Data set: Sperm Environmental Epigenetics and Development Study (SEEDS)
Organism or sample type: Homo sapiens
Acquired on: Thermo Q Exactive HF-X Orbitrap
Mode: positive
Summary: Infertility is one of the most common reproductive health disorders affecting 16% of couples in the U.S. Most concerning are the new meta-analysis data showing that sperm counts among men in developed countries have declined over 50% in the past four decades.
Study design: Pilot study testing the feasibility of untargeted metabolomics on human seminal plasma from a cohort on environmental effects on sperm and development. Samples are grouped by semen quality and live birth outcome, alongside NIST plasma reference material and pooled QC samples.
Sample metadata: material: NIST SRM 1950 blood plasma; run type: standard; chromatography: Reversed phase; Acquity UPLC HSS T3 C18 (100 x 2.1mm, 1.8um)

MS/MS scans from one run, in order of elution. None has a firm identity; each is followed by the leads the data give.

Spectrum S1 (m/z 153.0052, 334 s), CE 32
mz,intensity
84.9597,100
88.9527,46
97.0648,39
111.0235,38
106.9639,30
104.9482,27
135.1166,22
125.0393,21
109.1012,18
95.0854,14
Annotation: Precursor loses C2H6O to 106.9639. No confident formula. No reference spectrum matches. The spectrum may be mixed.

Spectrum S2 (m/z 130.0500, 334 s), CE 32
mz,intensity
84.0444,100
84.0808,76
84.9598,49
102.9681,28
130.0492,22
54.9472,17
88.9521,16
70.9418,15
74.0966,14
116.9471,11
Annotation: [M+H-H2O]+ of C5H9NO4, probably glutamic acid, NC(CCC(=O)O)C(=O)O. The spectrum may be mixed.

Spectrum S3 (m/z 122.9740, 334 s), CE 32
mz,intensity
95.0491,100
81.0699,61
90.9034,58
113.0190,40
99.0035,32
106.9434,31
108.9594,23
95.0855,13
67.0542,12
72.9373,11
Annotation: No confident formula. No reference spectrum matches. The spectrum may be mixed.

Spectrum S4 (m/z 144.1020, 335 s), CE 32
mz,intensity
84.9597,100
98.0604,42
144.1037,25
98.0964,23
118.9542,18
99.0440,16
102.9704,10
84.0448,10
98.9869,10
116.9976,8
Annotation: The ion is C7H14NO2+. The spectrum may be mixed.

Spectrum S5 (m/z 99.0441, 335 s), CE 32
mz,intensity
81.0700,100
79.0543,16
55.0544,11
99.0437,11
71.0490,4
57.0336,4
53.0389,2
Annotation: Tentative composition C5H7O2+. This scan alone may not settle the call. The spectrum may be mixed.

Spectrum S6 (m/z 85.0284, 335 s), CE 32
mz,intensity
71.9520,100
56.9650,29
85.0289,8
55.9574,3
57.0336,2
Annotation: Tentative composition C4H5O2+. Another ion of the same compound would help confirm this. The spectrum may be mixed.

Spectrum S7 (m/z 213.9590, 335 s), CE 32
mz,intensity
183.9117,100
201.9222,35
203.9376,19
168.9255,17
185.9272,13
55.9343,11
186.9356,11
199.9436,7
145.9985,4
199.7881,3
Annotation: Likely inorganic or metal-containing ion.

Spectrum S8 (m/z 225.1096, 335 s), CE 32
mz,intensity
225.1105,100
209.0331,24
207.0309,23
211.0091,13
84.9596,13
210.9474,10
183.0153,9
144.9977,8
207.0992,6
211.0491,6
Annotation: Tentative composition C10H18NaO4+. This spectrum alone may not be enough to confirm it. The spectrum may be mixed.
